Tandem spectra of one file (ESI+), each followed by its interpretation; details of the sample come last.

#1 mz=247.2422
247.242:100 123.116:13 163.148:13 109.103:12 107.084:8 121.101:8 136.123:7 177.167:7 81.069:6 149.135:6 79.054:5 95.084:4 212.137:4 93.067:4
Composition C18H31+; not identified further. Elutes at 6.3 min.

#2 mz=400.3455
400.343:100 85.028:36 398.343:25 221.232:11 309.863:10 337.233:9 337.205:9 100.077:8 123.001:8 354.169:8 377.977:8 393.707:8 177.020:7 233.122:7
Low-mass fragments fit 85.028 C4H5O2+. No formula scored well. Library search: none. Elutes at 6.2 min.

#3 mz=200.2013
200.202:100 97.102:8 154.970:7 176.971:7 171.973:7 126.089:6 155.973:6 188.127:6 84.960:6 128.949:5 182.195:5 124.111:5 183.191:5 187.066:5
Best ion formula, uncertain: C12H26NO+. Elutes at 6.4 min.

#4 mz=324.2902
264.269:100[C18H34N+ (C2H4O2 lost)] 306.280:28[C20H36NO+ (H2O lost)] 324.290:25[C20H38NO2+ (precursor)] 265.274:19 252.269:13[C17H34N+ (C3H4O2 lost)] 282.278:10[C18H36NO+ (C2H2O lost)] 294.281:9 247.245:6 307.285:5 121.098:4 265.225:3 79.054:3 85.029:3 102.058:3
Likely the lipid Cer 20:1;O2 (C20H39NO3, [M+H-H2O]+). Elutes at 6.2 min.

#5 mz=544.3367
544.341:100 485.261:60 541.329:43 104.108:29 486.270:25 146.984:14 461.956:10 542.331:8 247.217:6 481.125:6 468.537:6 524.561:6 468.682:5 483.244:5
Mass differences fit C3H9N to 485.261. No formula scored well. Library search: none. Elutes at 6.3 min.

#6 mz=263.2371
263.237:100[C18H31O+ (precursor)] 245.227:48[C18H29+ (H2O lost)] 95.085:22[C7H11+ (C11H20O lost)] 81.069:15[C6H9+ (C12H22O lost)] 109.101:14[C8H13+ (C10H18O lost)] 133.099:12 119.085:12[C9H11+ (C9H20O lost)] 246.233:9 135.117:8[C10H15+ (C8H16O lost)] 123.115:7 147.115:7 121.101:7[C9H13+ (C9H18O lost)] 189.164:6[C14H21+ (C4H10O lost)] 149.134:6
Composition C18H31O+; not identified further. A better scan would help confirm this. Elutes at 5.9 min.

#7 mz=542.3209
542.321:100[C26H50NNaO7P+ (precursor)] 483.250:49[C23H41NaO7P+ (C3H9N lost)] 104.107:34[C5H14NO+] 146.983:17 539.816:15 484.256:12 485.260:9 539.324:6 86.099:4 105.111:4 540.312:4 483.197:4 511.686:3 313.094:3
A weak lead: LPC 18:2, C26H50NO7P, [M+Na]+. A better scan would help confirm this. Elutes at 5.9 min.

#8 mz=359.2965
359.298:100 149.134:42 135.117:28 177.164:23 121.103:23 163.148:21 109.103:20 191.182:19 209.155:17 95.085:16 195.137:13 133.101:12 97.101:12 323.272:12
Low-mass fragments fit 163.148 C12H19+, 135.117 C10H15+, 133.101 C10H13+, 97.101 C7H13+. No formula scored well. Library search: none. Elutes at 6.1 min.

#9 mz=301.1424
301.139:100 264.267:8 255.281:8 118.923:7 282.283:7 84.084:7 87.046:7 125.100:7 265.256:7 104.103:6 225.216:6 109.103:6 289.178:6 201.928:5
Best ion formula, uncertain: C16H22NaO4+. A better scan would help confirm this. Elutes at 6.1 min.

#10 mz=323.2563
323.257:100[C20H35O3+ (precursor)] 283.264:16 265.254:10 95.085:9[C7H11+] 307.267:6 83.085:6[C6H11+] 109.102:5[C8H13+] 306.279:4 81.069:4[C6H9+] 121.100:3[C9H13+] 245.224:3 163.145:2 263.236:2[C18H31O+ (C2H4O2 lost)] 97.101:2[C7H13+]
Best ion formula, uncertain: C20H35O3+. Elutes at 6.3 min.

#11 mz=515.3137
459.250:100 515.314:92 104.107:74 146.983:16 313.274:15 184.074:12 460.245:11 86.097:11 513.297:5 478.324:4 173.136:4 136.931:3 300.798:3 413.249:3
Mass differences fit C4H8 to 459.250. Low-mass fragments fit 104.107 C5H14NO+, 86.097 C5H12N+. Often a marker: 104.107 (choline); isomers are possible. No formula scored well. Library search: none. Elutes at 6.1 min.

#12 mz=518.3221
518.323:100[C24H50NNaO7P+ (precursor)] 104.107:53[C5H14NO+] 459.250:50 184.073:45 515.313:21 460.251:18 146.981:14[C2H5NaO4P+] 515.818:12 313.276:9[C22H35N+•] 86.096:8[C5H12N+] 516.313:5 415.222:3[C19H37NaO6P+ (C5H13NO lost)] 124.999:3 314.279:3
A weak lead: LPC 16:0, C24H50NO7P, [M+Na]+. Elutes at 6.1 min.

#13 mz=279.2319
279.233:100[C18H31O2+ (precursor)] 109.101:49[C8H13+ (C10H18O2 lost)] 95.085:43[C7H11+ (C11H20O2 lost)] 81.070:34[C6H9+ (C12H22O2 lost)] 123.117:32[C9H15+ (C9H16O2 lost)] 137.133:11[C10H17+ (C8H14O2 lost)] 110.106:8 223.171:7 243.211:6[C18H27+ (2 H2O lost)] 96.088:5 261.220:5 83.086:5[C6H11+ (C12H20O2 lost)] 179.145:5 209.157:4
Likely the lipid FA 18:3 (C18H30O2, [M+H]+). Elutes at 5.6 min.

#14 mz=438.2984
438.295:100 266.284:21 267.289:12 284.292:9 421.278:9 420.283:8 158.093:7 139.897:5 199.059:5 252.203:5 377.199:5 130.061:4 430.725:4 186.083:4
No formula scored well. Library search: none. Elutes at 6.2 min.

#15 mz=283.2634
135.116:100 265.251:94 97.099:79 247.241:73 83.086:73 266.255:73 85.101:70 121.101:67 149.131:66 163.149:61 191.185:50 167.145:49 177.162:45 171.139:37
Composition C18H35O2+; not identified further. A better scan would help confirm this. Elutes at 6.3 min.

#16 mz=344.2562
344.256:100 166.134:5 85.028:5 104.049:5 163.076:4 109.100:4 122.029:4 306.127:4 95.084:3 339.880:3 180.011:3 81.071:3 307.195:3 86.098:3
Composition C20H35NNaO2+; not identified further. Another ion of the same compound would help confirm this. Elutes at 6.0 min.

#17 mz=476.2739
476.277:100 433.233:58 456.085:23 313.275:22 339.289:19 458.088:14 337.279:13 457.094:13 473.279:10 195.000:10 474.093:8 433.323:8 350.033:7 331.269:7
Best ion formula, uncertain: C21H44NNaO7P+. A better scan would help confirm this. Elutes at 5.9 min.

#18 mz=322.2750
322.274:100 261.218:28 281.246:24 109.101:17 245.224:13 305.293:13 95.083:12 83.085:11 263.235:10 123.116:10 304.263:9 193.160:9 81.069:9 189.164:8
Best ion formula, uncertain: C20H36NO2+. Elutes at 6.0 min.

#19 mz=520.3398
184.073:100[C5H15NO4P+] 520.340:40[C26H51NO7P+ (precursor)] 185.079:7 125.000:5[C2H6O4P+] 86.097:2
Likely the lipid LPC 18:2 (C26H50NO7P, [M+H]+). Elutes at 5.7 min.

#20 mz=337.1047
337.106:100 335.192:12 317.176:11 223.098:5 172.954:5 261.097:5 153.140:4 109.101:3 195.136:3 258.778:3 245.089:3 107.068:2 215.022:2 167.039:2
Composition C18H18NaO5+; not identified further. Another ion of the same compound would help confirm this. Elutes at 5.6 min.

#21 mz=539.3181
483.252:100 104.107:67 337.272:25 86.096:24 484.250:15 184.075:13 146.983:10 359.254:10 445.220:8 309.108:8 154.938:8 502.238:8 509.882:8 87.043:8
Low-mass fragments fit 104.107 C5H14NO+, 87.043 C4H7O2+. Often a marker: 104.107 (choline); isomers are possible. No formula scored well. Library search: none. Elutes at 5.8 min.

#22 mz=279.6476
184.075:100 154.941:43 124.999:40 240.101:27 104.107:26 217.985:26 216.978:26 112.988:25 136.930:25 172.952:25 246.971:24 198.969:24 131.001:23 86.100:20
No formula scored well. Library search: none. Elutes at 5.8 min.

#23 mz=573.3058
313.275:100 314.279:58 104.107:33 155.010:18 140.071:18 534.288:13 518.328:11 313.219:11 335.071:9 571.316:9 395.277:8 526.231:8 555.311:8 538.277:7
Best ion formula, uncertain: C25H50O12P+. A better scan would help confirm this. Elutes at 6.2 min.

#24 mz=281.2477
263.237:100[C18H31O+ (H2O lost)] 97.101:90[C7H13+ (C11H20O2 lost)] 245.226:85[C18H29+ (2 H2O lost)] 83.085:83[C6H11+ (C12H22O2 lost)] 111.117:63[C8H15+ (C10H18O2 lost)] 95.085:44[C7H11+ (C11H22O2 lost)] 109.101:43[C8H13+ (C10H20O2 lost)] 147.119:31 133.103:31 161.131:27 125.132:26[C9H17+ (C9H16O2 lost)] 119.086:24[C9H11+ (C9H22O2 lost)] 193.160:23 264.243:22
Likely formula C18H32O2 ([M+H]+, ion C18H33O2+). Class: Fatty Acyls. Elutes at 5.9 min.

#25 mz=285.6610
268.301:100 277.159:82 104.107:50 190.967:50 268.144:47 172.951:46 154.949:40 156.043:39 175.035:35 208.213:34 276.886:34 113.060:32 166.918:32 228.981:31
No formula scored well. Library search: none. Elutes at 6.2 min.

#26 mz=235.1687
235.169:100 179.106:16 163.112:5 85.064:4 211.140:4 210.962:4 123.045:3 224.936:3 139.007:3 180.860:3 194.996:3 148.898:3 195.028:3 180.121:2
Best ion formula, uncertain: C15H23O2+. A better scan would help confirm this. Elutes at 5.7 min.

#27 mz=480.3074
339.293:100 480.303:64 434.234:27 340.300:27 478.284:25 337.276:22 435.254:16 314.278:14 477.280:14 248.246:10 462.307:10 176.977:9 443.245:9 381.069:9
No formula scored well. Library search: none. Elutes at 6.0 min.

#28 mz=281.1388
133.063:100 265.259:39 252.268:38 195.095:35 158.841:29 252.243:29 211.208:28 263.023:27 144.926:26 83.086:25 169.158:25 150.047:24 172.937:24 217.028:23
Composition C15H21O5+; not identified further. A better scan would help confirm this. Some main peaks are unassigned, so the spectrum may be mixed. Elutes at 5.5 min.

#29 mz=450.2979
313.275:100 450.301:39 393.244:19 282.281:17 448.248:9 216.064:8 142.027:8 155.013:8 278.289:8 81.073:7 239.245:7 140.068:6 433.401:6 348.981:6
Best ion formula, uncertain: C22H45NO6P+. A better scan would help confirm this. Elutes at 6.1 min.

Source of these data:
Organism: Homo sapiens
MS platform: impact
Sample metadata: material: feces; extract: ethanol-water (9:1); time: day 18; clinical group: healthy; method: C18 reverse phase, ESI positive, Maxis Impact HD
Study: Malawi Legume Study
